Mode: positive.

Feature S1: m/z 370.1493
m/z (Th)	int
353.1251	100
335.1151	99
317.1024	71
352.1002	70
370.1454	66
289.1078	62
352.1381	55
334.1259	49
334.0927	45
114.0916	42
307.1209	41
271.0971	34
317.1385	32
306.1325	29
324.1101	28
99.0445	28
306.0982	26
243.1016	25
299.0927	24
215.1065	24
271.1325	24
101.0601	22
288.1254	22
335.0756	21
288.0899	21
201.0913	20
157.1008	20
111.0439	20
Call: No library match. Formula: undetermined. Low-mass fragments fit 114.0916 C6H12NO+, 111.0439 C6H7O2+, 101.0601 C5H9O2+, 99.0445 C5H7O2+. tR 2.6 min.

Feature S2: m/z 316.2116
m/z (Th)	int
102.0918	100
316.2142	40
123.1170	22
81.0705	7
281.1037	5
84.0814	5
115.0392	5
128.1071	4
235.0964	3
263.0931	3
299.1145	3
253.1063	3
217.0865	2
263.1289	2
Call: Ion C16H30NO5+, likely [M+H]+ of C16H29NO5; structure open. tR 3.3 min.
Peaks:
- 316.2142 C16H30NO5+ precursor
- 123.1170 C9H15+
- 115.0392 C5H7O3+
- 102.0918 C5H12NO+
- 84.0814 C5H10N+
- 81.0705 C6H9+

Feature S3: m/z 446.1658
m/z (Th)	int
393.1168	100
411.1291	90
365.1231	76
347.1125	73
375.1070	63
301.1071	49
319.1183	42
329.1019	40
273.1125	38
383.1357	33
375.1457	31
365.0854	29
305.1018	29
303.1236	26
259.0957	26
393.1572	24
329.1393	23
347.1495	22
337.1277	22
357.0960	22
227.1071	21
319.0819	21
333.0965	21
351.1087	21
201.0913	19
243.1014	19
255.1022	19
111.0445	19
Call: Ion C19H28NO11+, likely [M+NH4]+ of C19H24O11; structure open. tR 3.0 min.
Peaks:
- 411.1291 C19H23O10+ (H2O + NH3 lost)
- 365.1231 C18H21O8+ (CH7NO3 lost)
- 351.1087 C17H19O8+ (C2H9NO3 lost)
- 347.1125 C18H19O7+ (CH9NO4 lost)
- 333.0965 C17H17O7+
- 329.1019 C18H17O6+
- 319.1183 C17H19O6+
- 319.0819 C16H15O7+
- 305.1018 C16H17O6+
- 303.1236 C17H19O5+
- 301.1071 C17H17O5+
- 273.1125 C16H17O4+
- 255.1022 C16H15O3+
- 243.1014 C15H15O3+
- 227.1071 C15H15O2+
- 201.0913 C13H13O2+
- 111.0445 C6H7O2+

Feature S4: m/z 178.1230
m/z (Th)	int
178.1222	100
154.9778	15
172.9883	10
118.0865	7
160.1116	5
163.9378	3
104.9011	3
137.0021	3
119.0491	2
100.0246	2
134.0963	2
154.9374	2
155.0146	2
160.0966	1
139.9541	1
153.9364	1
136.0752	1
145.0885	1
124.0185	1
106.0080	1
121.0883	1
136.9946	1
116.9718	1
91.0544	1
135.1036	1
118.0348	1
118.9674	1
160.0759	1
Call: Tentative composition C11H16NO+. A better scan would help confirm this. tR 0.6 min.

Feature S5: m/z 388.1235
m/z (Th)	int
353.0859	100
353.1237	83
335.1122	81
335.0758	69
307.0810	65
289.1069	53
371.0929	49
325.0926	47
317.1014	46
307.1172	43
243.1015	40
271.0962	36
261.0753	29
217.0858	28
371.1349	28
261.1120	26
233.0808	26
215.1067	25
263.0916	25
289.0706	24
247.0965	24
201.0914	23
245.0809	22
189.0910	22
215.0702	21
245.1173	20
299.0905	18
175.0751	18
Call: Ion C16H22NO10+, likely [M+NH4]+ of C16H18O10; structure open. tR 1.9 min.
Peaks:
- 335.0758 C16H15O8+ (2 H2O + NH3 lost)
- 325.0926 C15H17O8+ (CH5NO2 lost)
- 307.0810 C15H15O7+ (CH7NO3 lost)
- 289.0706 C15H13O6+ (CH9NO4 lost)
- 263.0916 C14H15O5+
- 261.1120 C15H17O4+
- 261.0753 C14H13O5+
- 247.0965 C14H15O4+
- 245.1173 C15H17O3+
- 245.0809 C14H13O4+
- 243.1015 C15H15O3+
- 233.0808 C13H13O4+
- 217.0858 C13H13O3+
- 215.1067 C14H15O2+
- 215.0702 C13H11O3+
- 201.0914 C13H13O2+
- 189.0910 C12H13O2+
- 175.0751 C11H11O2+

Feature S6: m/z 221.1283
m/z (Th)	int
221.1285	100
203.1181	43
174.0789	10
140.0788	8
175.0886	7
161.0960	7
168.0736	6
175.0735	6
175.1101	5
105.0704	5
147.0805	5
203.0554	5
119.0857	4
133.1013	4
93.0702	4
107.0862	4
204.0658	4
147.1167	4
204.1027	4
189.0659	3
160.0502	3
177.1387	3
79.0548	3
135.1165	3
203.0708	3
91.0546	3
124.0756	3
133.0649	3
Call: Ion C12H17N2O2+, likely [M+H]+ of C12H16N2O2; structure open. A better scan would help confirm this. tR 3.2 min.
Peaks:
- 221.1285 C12H17N2O2+ precursor
- 204.1027 C12H14NO2+ (NH3 lost)
- 203.1181 C12H15N2O+ (H2O lost)
- 177.1387 C11H17N2+ (CO2 lost)
- 174.0789 C10H10N2O+•
- 161.0960 C11H13O+ (CH4N2O lost)
- 147.1167 C11H15+ (CH2N2O2 lost)
- 147.0805 C10H11O+ (C2H6N2O lost)
- 135.1165 C10H15+ (C2H2N2O2 lost)
- 133.1013 C10H13+ (C2H4N2O2 lost)
- 133.0649 C9H9O+ (C3H8N2O lost)
- 124.0756 C7H10NO+ (C5H7NO lost)
- 119.0857 C9H11+
- 107.0862 C8H11+
- 105.0704 C8H9+
- 93.0702 C7H9+
- 91.0546 C7H7+
- 79.0548 C6H7+

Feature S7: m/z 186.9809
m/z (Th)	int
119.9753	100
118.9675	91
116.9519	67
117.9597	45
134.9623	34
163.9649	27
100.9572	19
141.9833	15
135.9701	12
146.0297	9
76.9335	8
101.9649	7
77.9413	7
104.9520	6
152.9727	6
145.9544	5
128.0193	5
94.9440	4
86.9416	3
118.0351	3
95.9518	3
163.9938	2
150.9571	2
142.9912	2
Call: Reads as inorganic or metal-containing ion. tR 0.5 min.

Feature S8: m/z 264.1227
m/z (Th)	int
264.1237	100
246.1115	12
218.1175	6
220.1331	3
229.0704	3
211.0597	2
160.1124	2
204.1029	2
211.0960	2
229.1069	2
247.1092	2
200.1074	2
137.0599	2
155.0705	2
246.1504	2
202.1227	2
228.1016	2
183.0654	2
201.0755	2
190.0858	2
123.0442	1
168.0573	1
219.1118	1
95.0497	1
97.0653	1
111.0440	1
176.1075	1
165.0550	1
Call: The ion is C14H18NO4+. tR 1.5 min.
Peaks:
- 264.1237 C14H18NO4+ precursor
- 228.1016 C14H14NO2+ (2 H2O lost)
- 220.1331 C13H18NO2+ (CO2 lost)
- 218.1175 C13H16NO2+ (CH2O2 lost)
- 211.0960 C11H15O4+ (C3H3N lost)
- 204.1029 C12H14NO2+ (C2H4O2 lost)
- 202.1227 C13H16NO+ (CH2O3 lost)
- 200.1074 C13H14NO+ (CH2O2 + H2O lost)
- 190.0858 C11H12NO2+ (C3H6O2 lost)
- 183.0654 C9H11O4+ (C5H7N lost)
- 176.1075 C11H14NO+ (C3H4O3 lost)
- 168.0573 C12H8O+•
- 165.0550 C9H9O3+ (C5H9NO lost)
- 160.1124 C11H14N+
- 155.0705 C8H11O3+
- 137.0599 C8H9O2+
- 123.0442 C7H7O2+
- 111.0440 C6H7O2+
- 97.0653 C6H9O+
- 95.0497 C6H7O+

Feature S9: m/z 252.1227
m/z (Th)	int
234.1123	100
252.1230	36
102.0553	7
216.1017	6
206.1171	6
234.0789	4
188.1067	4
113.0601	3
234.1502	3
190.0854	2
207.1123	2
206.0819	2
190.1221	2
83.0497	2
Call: Ion C13H18NO4+, likely [M+H]+ of C13H17NO4; structure open. tR 2.3 min.
Peaks:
- 252.1230 C13H18NO4+ precursor
- 234.1123 C13H16NO3+ (H2O lost)
- 216.1017 C13H14NO2+ (2 H2O lost)
- 206.1171 C12H16NO2+ (CH2O2 lost)
- 102.0553 C4H8NO2+

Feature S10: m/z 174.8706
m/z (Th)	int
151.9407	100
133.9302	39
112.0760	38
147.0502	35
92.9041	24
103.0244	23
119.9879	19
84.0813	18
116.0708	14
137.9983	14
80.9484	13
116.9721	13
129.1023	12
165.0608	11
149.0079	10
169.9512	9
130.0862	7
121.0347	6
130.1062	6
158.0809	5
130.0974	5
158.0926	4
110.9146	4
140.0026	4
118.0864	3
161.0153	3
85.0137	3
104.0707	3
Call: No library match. Formula: undetermined. tR 0.6 min.

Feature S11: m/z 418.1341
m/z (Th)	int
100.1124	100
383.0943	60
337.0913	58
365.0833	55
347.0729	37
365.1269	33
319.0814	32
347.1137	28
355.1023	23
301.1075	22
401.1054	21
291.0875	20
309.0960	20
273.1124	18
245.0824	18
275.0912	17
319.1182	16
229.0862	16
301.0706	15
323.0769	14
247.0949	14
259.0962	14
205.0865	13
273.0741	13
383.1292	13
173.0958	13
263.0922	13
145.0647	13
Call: Tentative composition C17H24NO11+. tR 1.2 min.

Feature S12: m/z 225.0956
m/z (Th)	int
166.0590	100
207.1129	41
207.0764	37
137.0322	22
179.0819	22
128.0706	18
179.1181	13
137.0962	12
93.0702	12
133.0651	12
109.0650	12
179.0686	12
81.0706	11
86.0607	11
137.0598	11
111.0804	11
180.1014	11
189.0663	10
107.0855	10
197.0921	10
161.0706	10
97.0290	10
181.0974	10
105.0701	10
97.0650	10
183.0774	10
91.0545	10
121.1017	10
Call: The ion is C7H14N4NaO3+. A better scan would help confirm this. tR 0.9 min.

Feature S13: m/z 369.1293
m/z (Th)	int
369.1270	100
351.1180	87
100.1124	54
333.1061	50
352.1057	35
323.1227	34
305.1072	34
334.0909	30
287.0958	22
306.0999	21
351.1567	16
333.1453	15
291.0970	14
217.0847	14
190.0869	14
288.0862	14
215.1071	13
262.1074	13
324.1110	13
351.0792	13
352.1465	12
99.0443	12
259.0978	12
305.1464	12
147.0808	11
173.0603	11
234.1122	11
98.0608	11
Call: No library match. Formula: undetermined. Low-mass fragments fit 100.1124 C6H14N+, 99.0443 C5H7O2+. tR 1.2 min.

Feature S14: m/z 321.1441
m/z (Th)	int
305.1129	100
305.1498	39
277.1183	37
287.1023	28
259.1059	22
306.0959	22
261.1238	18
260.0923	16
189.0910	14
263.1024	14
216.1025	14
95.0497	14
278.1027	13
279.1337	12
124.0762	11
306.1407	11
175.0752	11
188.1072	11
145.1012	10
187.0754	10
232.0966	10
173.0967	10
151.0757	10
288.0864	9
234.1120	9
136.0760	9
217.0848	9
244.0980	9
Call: Tentative composition C16H21N2O5+. This ion alone may not settle the call. tR 2.1 min.
Peaks:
- 305.1129 C15H17N2O5+ (CH4 lost)
- 287.1023 C15H15N2O4+ (CH6O lost)
- 279.1337 C14H19N2O4+ (C2H2O lost)
- 278.1027 C14H16NO5+ (C2H5N lost)
- 277.1183 C14H17N2O4+ (C2H4O lost)
- 263.1024 C13H15N2O4+ (C3H6O lost)
- 261.1238 C14H17N2O3+ (C2H4O2 lost)
- 260.0923 C14H14NO4+ (C2H7NO lost)
- 244.0980 C14H14NO3+ (C2H7NO2 lost)
- 234.1120 C13H16NO3+ (C3H5NO2 lost)
- 232.0966 C13H14NO3+ (C3H7NO2 lost)
- 216.1025 C13H14NO2+
- 189.0910 C12H13O2+
- 188.1072 C12H14NO+
- 187.0754 C12H11O2+
- 175.0752 C11H11O2+
- 173.0967 C12H13O+
- 151.0757 C9H11O2+
- 145.1012 C11H13+
- 136.0760 C8H10NO+
- 124.0762 C7H10NO+
- 95.0497 C6H7O+

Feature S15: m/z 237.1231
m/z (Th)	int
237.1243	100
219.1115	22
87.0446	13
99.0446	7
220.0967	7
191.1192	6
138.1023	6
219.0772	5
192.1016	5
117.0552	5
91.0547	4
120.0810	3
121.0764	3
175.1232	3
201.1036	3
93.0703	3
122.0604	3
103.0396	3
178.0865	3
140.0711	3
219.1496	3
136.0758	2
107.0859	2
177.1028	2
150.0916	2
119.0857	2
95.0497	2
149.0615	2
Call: The ion is C12H17N2O3+. tR 2.0 min.
Peaks:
- 237.1243 C12H17N2O3+ precursor
- 220.0967 C12H14NO3+ (NH3 lost)
- 201.1036 C12H13N2O+ (2 H2O lost)
- 192.1016 C11H14NO2+ (CH3NO lost)
- 191.1192 C11H15N2O+ (CH2O2 lost)
- 178.0865 C10H12NO2+ (C2H5NO lost)
- 177.1028 C10H13N2O+ (C2H4O2 lost)
- 175.1232 C11H15N2+ (CH2O3 lost)
- 150.0916 C9H12NO+ (C3H5NO2 lost)
- 140.0711 C7H10NO2+ (C5H7NO lost)
- 136.0758 C8H10NO+
- 122.0604 C7H8NO+
- 121.0764 C7H9N2+
- 120.0810 C8H10N+
- 119.0857 C9H11+
- 117.0552 C5H9O3+
- 107.0859 C8H11+
- 103.0396 C4H7O3+
- 99.0446 C5H7O2+
- 95.0497 C6H7O+
- 93.0703 C7H9+
- 91.0547 C7H7+
- 87.0446 C4H7O2+

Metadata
Source given for the study: environmental samples
Mass spectrometer: Q Exactive
Setting: reef
Material: seawater dissolved organic matter
Extract: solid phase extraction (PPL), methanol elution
Method: C18 reverse phase, Q Exactive
Depth (m): 10
Title: DOM samples from Aruba 2019
